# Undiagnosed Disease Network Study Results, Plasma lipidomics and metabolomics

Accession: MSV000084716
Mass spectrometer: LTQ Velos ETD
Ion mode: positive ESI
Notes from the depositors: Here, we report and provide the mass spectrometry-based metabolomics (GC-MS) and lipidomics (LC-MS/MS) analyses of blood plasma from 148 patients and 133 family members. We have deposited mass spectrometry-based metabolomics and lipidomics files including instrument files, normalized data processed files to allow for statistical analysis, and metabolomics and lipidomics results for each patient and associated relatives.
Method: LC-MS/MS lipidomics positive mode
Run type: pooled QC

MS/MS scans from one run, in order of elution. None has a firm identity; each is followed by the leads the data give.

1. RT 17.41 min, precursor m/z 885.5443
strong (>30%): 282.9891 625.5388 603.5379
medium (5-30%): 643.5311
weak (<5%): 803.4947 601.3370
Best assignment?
Tentative composition C45H83NaO13P+. This scan alone may not settle the call.

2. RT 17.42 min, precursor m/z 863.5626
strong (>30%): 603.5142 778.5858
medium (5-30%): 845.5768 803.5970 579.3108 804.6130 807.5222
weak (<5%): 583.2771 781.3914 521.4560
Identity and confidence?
Tentative composition C45H84O13P+. This scan alone may not settle the call.
Peak formulas, by exact mass: 603.5142 C42H67O2+

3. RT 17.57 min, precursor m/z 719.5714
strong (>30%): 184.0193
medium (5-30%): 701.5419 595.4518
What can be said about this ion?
Tentative composition C39H80N2O7P+. This scan alone may not settle the call.

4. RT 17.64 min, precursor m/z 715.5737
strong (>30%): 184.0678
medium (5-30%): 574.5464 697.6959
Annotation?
Tentative composition C40H80N2O6P+. This scan alone may not settle the call.

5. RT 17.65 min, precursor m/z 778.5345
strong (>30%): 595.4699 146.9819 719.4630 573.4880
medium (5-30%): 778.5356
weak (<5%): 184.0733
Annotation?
Tentative composition C42H78NNaO8P+. Likely class: Glycerophospholipids.
Peak formulas, by exact mass: 778.5356 precursor; 719.4630 C39H69NaO8P+ (loss of C3H9N); 573.4880 C37H65O4+; 146.9819 C2H5NaO4P+

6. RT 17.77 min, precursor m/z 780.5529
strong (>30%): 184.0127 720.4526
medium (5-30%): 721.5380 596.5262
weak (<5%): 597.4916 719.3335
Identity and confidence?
Probably PC 36:5, C44H78NO8P, as [M+H]+. This scan alone may not settle the call.
Peak formulas, by exact mass: 721.5380 C42H76NO6P+•; 596.5262 C36H70NO5+

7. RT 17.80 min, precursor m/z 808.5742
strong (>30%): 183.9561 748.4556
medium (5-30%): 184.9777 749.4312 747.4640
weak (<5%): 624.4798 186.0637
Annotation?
Tentative composition C46H81NO8P+. The selected precursor is its M+2 isotope peak.

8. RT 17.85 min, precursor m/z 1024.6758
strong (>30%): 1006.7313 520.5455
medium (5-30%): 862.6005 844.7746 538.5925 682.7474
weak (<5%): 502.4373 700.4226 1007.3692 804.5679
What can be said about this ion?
Tentative composition C52H98NO18+. This scan alone may not settle the call. Some main peaks are unassigned, so the spectrum may be mixed.
